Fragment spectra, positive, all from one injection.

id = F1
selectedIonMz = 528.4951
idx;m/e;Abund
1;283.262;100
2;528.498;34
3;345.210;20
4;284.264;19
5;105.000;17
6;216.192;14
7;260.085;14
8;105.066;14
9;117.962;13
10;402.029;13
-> Candidate ion formulas, none certain: C32H66NO4+ (score 0.10, explains 39%). tR 14.2 min.

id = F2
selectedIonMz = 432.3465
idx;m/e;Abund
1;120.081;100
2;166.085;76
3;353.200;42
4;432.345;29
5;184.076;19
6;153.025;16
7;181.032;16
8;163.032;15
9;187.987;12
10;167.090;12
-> Best ion formula, uncertain: C27H46NO3+. Some main peaks are unassigned, so the spectrum may be mixed. tR 13.0 min.

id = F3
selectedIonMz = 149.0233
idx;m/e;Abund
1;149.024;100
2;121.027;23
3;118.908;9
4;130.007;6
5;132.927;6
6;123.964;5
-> Best ion formula, uncertain: C8H5O3+. tR 7.0 min.

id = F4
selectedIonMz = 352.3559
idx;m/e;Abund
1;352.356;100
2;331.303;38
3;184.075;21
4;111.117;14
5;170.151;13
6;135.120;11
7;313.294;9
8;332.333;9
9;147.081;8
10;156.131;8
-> Fragments with one fitting formula: 111.117 C8H15+. tR 13.2 min.

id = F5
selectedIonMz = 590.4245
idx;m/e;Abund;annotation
1;590.425;100;precursor
2;573.399;61;C31H57O9+ (loss of NH3)
3;247.206;37;C17H27O+
4;574.397;29;C30H56NO9+ (loss of CH4)
5;133.086;25;
6;447.248;22;
7;582.152;18;
8;147.079;17;C10H11O+
9;550.997;16;
10;121.064;15;C8H9O+
-> Best ion formula, uncertain: C31H60NO9+. This scan alone may not settle the call. tR 10.2 min.

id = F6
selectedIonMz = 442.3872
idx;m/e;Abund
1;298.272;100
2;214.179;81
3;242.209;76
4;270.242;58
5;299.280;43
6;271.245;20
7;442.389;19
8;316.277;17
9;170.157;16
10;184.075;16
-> Candidate ion formulas, none certain: C26H52NO4+ (score 0.33, explains 54%). tR 13.1 min.

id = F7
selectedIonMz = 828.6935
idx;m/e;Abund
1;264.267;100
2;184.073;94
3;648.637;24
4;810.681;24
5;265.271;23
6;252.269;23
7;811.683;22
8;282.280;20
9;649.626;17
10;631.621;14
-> Mass differences fit H2O to 810.681. tR 12.6 min.

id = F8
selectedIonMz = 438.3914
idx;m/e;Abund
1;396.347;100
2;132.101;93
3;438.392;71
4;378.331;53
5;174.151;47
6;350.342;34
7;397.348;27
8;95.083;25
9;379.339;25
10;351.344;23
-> Fragments with one fitting formula: 174.151 C9H20NO2+. tR 13.5 min.

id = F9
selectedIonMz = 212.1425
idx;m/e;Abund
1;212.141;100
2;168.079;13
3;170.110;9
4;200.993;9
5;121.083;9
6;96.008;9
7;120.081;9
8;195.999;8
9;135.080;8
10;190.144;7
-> Best ion formula, uncertain: C15H18N+. This scan alone may not settle the call. tR 10.2 min.

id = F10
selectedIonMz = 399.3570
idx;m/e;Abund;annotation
1;296.293;100;C19H38NO+
2;297.300;29;
3;399.356;23;precursor
4;379.312;16;
5;361.143;11;
6;249.030;11;
7;313.960;10;
8;367.007;10;
9;378.005;10;
10;281.217;9;
-> Best ion formula, uncertain: C23H47N2O3+. tR 9.2 min.
Ranked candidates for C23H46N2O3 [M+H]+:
  pendecamaine, CCCCCCCCCCCCCCCC(=O)NCCC[N+](C)(C)CC(=O)[O-]: 50%
  something else: 50%

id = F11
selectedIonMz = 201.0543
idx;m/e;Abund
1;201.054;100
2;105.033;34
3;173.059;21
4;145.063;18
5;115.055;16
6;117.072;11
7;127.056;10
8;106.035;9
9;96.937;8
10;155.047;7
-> Best ion formula, uncertain: C12H9O3+. tR 13.2 min.

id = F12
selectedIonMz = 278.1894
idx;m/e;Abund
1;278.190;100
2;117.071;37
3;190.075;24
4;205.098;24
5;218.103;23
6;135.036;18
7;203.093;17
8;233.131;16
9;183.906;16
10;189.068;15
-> Best ion formula, uncertain: C20H24N+. Some main peaks are unassigned, so the spectrum may be mixed. tR 6.1 min.

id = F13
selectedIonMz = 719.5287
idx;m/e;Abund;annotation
1;184.073;100;
2;577.572;21;C37H73N2O2+
3;719.526;21;precursor
4;186.073;20;
5;551.511;17;
6;315.152;16;
7;605.617;15;
8;125.001;15;C2H6O4P+
9;267.970;15;
10;647.725;15;
-> Best ion formula, uncertain: C38H76N2O8P+. This scan alone may not settle the call. tR 10.5 min.

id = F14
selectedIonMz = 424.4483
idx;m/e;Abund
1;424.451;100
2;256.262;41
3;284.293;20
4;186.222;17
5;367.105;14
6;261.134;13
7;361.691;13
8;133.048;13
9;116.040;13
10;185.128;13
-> Candidate ion formulas, none certain: C28H58NO+ (score 0.12, explains 34%). tR 14.0 min.

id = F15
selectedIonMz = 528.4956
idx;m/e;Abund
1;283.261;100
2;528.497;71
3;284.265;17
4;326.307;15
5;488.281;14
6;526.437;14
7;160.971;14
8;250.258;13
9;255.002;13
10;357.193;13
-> Candidate ion formulas, none certain: C32H66NO4+ (score 0.09, explains 35%). tR 13.3 min.

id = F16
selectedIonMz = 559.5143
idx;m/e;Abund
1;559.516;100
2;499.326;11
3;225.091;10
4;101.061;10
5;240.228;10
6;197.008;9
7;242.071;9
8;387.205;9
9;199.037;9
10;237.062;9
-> Best ion formula, uncertain: C34H68N2NaO2+. Another ion of the same compound would help confirm this. tR 13.4 min.

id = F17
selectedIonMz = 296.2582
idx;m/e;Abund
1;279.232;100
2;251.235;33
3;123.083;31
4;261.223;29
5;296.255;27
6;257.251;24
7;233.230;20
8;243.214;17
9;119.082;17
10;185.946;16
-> Best ion formula, uncertain: C18H34NO2+. Some main peaks are unassigned, so the spectrum may be mixed. tR 9.3 min.

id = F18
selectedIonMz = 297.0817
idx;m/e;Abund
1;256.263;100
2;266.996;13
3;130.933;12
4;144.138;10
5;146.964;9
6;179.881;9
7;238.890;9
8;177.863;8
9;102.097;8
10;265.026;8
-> No confident match or formula. tR 11.5 min.

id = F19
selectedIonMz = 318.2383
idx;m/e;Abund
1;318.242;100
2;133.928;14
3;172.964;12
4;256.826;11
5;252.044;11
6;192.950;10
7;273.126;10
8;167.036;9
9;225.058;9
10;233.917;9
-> Best ion formula, uncertain: C18H33NNaO2+. Another ion of the same compound would help confirm this. tR 9.3 min.

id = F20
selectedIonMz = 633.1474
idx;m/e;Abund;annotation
1;633.148;100;precursor
2;373.099;26;
3;357.066;18;
4;372.101;14;
5;374.100;13;
6;355.073;13;C8H19O15+
7;224.062;11;
8;285.011;11;C7H9O12+
9;223.065;10;
10;301.055;10;
-> Best ion formula, uncertain: C27H30NaO16+. tR 13.1 min.

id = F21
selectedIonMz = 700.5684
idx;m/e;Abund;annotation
1;264.268;100;C18H34N+
2;520.502;37;
3;683.561;30;
4;252.268;29;C17H34N+
5;265.272;22;
6;682.561;17;C40H76NO7+ (loss of H2O)
7;282.278;16;C18H36NO+
8;521.504;16;
9;504.512;10;C34H66NO+
10;319.180;10;
-> Tentatively the lipid HexCer 34:1;O2 (C40H77NO8, [M+H]+). tR 14.2 min.

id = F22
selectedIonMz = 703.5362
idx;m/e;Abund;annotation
1;184.073;100;C5H15NO4P+
2;703.539;52;precursor
3;563.536;32;
4;644.011;26;
5;282.282;17;
6;159.117;16;C12H15+
7;564.547;16;
8;564.577;16;C37H74NO2+
9;301.067;16;
10;644.998;16;
-> Ion C38H76N2O7P+, likely [M+H]+ of C38H75N2O7P; structure open. This scan alone may not settle the call. tR 11.3 min.

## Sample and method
Source given for the study: mixed oral bacterial isolates
Mass spectrometer: maXis
Preparation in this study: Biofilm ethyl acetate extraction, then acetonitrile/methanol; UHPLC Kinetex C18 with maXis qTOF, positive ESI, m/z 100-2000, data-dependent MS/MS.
Material: biofilm extract
Medium: SHI medium with sucrose
Study: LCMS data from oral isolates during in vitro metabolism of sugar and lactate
Keywords: oral bacteria
Repository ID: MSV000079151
